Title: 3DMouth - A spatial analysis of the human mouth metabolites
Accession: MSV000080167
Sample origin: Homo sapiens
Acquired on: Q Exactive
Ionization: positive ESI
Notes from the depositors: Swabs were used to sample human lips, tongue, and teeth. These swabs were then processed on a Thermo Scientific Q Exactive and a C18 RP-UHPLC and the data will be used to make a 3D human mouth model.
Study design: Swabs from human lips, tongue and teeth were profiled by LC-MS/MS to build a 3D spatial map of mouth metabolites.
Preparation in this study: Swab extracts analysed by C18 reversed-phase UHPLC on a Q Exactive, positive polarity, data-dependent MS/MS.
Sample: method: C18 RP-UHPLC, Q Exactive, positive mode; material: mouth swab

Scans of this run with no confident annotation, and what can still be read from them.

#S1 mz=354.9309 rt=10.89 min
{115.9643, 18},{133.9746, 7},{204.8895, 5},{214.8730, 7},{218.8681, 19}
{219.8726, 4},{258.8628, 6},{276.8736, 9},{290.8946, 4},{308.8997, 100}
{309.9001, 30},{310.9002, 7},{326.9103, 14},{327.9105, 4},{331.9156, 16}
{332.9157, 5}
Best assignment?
Likely inorganic or metal-containing ion. (p = 0.80)

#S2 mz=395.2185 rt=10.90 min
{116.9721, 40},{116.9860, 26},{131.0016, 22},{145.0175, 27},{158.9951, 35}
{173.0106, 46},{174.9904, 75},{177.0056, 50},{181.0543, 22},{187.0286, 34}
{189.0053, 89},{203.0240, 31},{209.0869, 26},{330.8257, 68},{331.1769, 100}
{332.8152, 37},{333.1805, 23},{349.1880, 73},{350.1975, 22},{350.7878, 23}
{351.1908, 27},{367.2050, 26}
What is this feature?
Losses from the precursor: CH3NO to 350.1975.

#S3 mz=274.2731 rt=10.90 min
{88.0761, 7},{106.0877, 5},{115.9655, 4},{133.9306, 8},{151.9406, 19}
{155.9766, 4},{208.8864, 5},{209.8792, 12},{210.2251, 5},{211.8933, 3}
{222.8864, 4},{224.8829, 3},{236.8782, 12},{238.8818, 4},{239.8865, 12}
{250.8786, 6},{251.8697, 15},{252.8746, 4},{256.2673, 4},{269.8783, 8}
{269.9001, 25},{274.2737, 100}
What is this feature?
Best ion formula, uncertain: C16H36NO2+.
